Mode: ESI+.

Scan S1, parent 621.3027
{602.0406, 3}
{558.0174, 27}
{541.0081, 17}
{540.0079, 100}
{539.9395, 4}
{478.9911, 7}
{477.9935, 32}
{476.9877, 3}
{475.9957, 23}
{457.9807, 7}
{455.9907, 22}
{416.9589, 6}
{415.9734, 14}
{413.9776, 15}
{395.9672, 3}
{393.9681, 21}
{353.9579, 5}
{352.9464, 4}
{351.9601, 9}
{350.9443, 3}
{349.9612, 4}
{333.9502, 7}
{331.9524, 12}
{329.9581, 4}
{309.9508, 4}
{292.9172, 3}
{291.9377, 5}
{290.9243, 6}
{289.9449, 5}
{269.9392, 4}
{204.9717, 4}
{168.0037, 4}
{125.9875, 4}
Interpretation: The ion is C29H50O12P+. A better scan would help confirm this. Some main peaks are unassigned, so the spectrum may be mixed. RT 6.2 min.

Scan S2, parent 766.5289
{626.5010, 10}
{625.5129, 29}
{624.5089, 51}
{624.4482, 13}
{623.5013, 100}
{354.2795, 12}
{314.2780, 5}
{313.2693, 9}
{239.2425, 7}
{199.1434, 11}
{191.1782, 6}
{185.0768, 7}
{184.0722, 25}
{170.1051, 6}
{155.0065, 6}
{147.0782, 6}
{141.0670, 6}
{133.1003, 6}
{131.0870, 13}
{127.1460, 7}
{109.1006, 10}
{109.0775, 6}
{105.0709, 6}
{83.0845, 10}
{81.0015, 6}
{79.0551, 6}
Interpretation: Ion formula probably C43H75NO8P+. Likely class: Glycerophospholipids. The selected precursor is its M+2 isotope peak. RT 8.5 min.

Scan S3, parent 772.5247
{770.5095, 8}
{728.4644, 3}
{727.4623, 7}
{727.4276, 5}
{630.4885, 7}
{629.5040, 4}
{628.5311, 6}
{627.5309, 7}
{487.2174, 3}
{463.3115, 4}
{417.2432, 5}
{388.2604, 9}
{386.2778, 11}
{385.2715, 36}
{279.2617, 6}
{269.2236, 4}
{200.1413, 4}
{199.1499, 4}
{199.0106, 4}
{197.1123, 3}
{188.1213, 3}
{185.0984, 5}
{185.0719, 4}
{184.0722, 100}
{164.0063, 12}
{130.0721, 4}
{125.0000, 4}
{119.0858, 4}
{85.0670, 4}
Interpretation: Ion formula probably C45H75NO7P+. Likely class: Glycerophospholipids. A better scan would help confirm this. RT 9.7 min.
Assigned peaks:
  269.2236 = C20H29+
  627.5309 = C41H71O4+
  629.5040 = C40H70O3P+
  727.4623 = C43H68O7P+

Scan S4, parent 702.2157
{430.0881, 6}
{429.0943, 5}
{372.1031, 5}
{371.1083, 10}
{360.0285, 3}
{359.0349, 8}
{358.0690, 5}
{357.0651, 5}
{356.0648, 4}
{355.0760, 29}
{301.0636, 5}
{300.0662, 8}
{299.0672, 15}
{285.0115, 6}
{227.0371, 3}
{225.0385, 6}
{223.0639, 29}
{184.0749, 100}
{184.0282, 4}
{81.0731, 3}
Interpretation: Likely siloxane background ion. RT 9.8 min.

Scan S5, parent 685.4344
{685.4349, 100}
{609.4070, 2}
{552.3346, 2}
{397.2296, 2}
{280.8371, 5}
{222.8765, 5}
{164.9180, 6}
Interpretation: Ion formula probably C42H63NaO4P+. Another ion of the same compound would help confirm this. RT 11.8 min.

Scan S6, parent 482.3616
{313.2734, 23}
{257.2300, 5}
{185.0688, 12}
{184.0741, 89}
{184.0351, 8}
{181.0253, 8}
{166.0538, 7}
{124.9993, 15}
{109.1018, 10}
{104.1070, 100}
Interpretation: Probably LPC O-16:0, C24H52NO6P, as [M+H]+. RT 6.9 min.
Assigned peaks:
  104.1070 = C5H14NO+
  124.9993 = C2H6O4P+
  181.0253 = C5H10O5P+
  184.0351 = C4H11NO5P+
  313.2734 = C19H37O3+

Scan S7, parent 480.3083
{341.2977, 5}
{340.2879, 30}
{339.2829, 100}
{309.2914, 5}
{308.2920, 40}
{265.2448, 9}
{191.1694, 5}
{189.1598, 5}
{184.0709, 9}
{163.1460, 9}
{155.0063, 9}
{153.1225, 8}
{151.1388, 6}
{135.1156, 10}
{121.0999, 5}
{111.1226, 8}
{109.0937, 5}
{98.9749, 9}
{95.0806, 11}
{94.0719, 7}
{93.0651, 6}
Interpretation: The ion is C23H47NO7P+. A better scan would help confirm this. RT 6.7 min.

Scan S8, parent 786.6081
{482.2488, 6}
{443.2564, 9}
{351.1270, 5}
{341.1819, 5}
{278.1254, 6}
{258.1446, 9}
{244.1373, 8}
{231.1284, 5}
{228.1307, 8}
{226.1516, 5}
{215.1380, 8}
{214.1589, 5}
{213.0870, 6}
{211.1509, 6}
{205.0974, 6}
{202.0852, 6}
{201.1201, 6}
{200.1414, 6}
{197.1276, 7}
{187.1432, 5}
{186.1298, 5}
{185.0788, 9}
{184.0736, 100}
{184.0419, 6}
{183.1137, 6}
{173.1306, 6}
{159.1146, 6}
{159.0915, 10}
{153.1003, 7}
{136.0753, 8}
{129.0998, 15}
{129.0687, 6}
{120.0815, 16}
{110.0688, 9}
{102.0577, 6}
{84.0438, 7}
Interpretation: Fragments with one fitting formula: 129.0687 C10H9+, 84.0438 C4H6NO+. No confident formula. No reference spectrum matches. RT 5.7 min.

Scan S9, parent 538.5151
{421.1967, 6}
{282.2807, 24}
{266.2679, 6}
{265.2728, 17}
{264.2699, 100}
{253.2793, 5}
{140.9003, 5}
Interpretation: Ion formula probably C34H68NO3+. A better scan would help confirm this. RT 12.0 min.

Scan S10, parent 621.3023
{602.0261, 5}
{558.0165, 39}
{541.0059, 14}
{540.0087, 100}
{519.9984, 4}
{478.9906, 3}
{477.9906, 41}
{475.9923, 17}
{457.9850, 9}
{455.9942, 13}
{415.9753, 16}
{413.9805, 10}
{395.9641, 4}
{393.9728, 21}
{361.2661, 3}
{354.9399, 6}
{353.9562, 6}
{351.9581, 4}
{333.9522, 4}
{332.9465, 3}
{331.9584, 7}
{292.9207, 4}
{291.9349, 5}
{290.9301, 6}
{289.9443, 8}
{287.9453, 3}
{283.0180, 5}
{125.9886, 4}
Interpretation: The ion is C29H50O12P+. A better scan would help confirm this. Some main peaks are unassigned, so the spectrum may be mixed. RT 6.2 min.

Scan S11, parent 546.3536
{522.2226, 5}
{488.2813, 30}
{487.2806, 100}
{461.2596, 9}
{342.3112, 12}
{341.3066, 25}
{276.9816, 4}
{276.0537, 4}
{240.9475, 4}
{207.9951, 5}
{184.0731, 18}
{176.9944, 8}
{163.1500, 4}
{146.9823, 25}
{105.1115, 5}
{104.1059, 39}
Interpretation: The ion is C26H54NNaO7P+. A better scan would help confirm this. RT 7.4 min.

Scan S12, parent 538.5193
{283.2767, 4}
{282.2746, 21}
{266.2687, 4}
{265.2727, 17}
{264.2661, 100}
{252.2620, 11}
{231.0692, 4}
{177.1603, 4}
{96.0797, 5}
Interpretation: Probably Cer 34:1;O2, C34H67NO3, as [M+H]+. A better scan would help confirm this. RT 12.0 min.
Assigned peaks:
  96.0797 = C6H10N+
  264.2661 = C18H34N+

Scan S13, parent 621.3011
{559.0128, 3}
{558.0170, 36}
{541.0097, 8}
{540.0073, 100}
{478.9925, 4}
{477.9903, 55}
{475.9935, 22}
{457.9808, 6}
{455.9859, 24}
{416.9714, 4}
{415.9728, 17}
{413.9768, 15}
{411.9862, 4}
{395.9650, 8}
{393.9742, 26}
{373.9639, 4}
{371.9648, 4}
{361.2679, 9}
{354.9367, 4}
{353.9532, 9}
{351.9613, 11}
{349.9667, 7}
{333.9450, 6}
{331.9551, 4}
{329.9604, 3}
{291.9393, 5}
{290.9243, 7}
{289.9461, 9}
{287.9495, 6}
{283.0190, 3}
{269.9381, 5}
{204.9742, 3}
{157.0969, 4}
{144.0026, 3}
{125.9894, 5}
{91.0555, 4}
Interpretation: The ion is C29H50O12P+. A better scan would help confirm this. Some main peaks are unassigned, so the spectrum may be mixed. RT 6.3 min.

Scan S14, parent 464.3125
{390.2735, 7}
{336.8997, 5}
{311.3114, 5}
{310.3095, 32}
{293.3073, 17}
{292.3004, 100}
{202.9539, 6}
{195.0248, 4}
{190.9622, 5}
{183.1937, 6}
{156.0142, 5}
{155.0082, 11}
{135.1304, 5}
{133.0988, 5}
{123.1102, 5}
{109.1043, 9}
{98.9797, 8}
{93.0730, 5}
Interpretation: Tentatively the lipid LPE O-18:2 (C23H46NO6P, [M+H]+). A better scan would help confirm this. RT 6.9 min.
Assigned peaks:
  292.3004 = C20H38N+
  310.3095 = C20H40NO+
  390.2735 = C20H41NO4P+

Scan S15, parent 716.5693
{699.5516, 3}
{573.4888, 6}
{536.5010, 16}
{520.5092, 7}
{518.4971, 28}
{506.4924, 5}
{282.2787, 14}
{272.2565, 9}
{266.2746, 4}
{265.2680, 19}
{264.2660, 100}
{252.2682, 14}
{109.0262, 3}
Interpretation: Probably HexCer 34:1;O3, C40H77NO9, as [M+H]+. RT 10.4 min.
Assigned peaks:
  252.2682 = C17H34N+
  264.2660 = C18H34N+
  272.2565 = C16H34NO2+
  282.2787 = C18H36NO+
  506.4924 = C33H64NO2+
  520.5092 = C34H66NO2+
  536.5010 = C34H66NO3+
  573.4888 = C37H65O4+

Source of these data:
Organism or sample type: Mus musculus
MS platform: maXis
Sample: method: C18 reverse phase, ESI positive, maXis Impact HD; background: antibiotic treated (ampicillin, vancomycin, neomycin, metronidazole); health: healthy; material: esophagus; extract: methanol-water (7:3); treatment: gavage of Glycocholic acid
Study: Antibiotic Mice All Tissue
